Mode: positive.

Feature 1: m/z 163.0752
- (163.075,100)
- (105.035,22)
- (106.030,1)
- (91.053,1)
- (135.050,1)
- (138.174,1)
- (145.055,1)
Composition C10H11O2+; not identified further. This scan alone may not settle the call. Eluted at 4.1 min.
Possible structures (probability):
Allyl benzoate, C=CCOC(=O)c1ccccc1 as [M+H]+ 0.34
Benzoylacetone, CC(=O)CC(=O)c1ccccc1 as [M+H]+ 0.10
3-hydroxypropyl benzoate, O=C(OCCCO)c1ccccc1 as [M+H-H2O]+ 0.05
other 0.51

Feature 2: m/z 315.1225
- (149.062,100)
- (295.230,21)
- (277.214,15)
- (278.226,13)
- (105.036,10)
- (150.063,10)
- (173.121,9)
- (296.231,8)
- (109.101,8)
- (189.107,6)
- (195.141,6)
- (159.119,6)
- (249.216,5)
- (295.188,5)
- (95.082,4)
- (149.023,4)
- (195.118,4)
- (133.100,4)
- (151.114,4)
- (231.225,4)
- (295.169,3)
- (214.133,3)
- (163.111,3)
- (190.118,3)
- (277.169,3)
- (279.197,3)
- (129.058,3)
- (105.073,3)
Ion C18H19O5+, likely [M+H]+ of C18H18O5; structure open. This scan alone may not settle the call. Eluted at 4.1 min.
Possible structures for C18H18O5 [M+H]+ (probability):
Diethylene glycol dibenzoate, O=C(OCCOCCOC(=O)c1ccccc1)c1ccccc1 0.35
other 0.65

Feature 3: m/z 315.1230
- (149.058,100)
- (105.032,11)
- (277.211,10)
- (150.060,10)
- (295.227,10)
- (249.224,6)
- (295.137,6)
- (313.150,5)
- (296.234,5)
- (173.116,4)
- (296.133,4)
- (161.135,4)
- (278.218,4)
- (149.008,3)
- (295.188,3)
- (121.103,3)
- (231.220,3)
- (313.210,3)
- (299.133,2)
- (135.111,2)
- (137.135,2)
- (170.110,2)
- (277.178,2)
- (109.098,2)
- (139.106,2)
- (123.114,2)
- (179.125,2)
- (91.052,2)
[M+H]+ of C18H18O5; best candidate, uncertain: Diethylene glycol dibenzoate, O=C(OCCOCCOC(=O)c1ccccc1)c1ccccc1. This scan alone may not settle the call. Eluted at 4.2 min.
Possible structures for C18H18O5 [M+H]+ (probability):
Diethylene glycol dibenzoate, O=C(OCCOCCOC(=O)c1ccccc1)c1ccccc1 0.50
other 0.50

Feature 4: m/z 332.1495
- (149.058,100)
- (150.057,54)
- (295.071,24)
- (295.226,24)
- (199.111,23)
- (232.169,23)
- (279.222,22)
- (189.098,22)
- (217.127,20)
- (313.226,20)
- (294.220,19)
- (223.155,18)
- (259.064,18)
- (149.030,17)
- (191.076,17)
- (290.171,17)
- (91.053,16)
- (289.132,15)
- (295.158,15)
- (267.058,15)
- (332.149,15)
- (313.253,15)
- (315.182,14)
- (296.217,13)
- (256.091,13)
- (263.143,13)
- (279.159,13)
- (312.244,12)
Tentative composition C18H22NO5+. This scan alone may not settle the call. Some main peaks are unassigned, so the spectrum may be mixed. Eluted at 4.2 min.

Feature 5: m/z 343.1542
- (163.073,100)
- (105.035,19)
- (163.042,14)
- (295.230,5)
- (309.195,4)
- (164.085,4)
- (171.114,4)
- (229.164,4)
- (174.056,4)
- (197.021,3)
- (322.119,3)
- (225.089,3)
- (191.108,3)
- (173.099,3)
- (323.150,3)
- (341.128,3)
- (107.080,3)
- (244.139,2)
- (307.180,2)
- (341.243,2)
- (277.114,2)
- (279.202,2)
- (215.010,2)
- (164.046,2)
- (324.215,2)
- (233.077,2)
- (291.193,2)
Composition C20H23O5+; not identified further. This scan alone may not settle the call. Some main peaks are unassigned, so the spectrum may be mixed. Eluted at 4.3 min.

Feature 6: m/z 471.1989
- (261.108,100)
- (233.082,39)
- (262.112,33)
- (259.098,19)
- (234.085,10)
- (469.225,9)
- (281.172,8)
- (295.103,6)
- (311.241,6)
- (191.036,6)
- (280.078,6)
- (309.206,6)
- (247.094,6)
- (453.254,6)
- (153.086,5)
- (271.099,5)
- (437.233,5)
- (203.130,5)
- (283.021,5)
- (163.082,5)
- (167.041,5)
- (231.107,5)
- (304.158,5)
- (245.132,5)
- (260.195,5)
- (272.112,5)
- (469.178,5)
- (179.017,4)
Ion C24H32NaO8+, likely [M+Na]+ of C24H32O8; structure open. This scan alone may not settle the call. Eluted at 4.3 min.

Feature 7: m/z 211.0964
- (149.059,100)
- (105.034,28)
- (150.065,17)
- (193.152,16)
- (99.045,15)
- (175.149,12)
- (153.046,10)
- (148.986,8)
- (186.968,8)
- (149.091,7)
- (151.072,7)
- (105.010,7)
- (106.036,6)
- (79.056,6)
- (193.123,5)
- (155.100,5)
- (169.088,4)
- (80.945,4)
Likely 2-(2-Hydroxyethoxy)ethyl benzoate, O=C(OCCOCCO)c1ccccc1 (C11H14O4, [M+H]+). Class: Benzene and substituted derivatives. This scan alone may not settle the call. Eluted at 4.3 min.
Possible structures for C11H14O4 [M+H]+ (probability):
2-(2-Hydroxyethoxy)ethyl benzoate, O=C(OCCOCCO)c1ccccc1 0.76
other 0.24

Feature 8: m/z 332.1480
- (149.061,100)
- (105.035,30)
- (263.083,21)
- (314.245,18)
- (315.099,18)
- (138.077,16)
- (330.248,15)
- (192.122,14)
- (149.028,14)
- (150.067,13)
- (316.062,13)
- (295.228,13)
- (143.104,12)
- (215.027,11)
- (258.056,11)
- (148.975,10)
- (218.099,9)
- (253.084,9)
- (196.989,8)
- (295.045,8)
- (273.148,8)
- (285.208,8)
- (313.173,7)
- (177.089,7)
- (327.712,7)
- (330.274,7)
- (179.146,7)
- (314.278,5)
Main product ions: 273.148 C17H21O3+, 253.084 C16H13O3+, 149.061 C9H9O2+, 138.077 C4H12NO4+, 105.035 C7H5O+. Tentative composition C18H22NO5+. Eluted at 4.3 min.

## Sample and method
Source: Homo sapiens
Acquired on: maXis
Extract: 80% methanol
Treatment: decomposition of donor body outdoors
Method: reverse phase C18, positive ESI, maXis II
Material: skin swab
Clinical group: deceased
Project: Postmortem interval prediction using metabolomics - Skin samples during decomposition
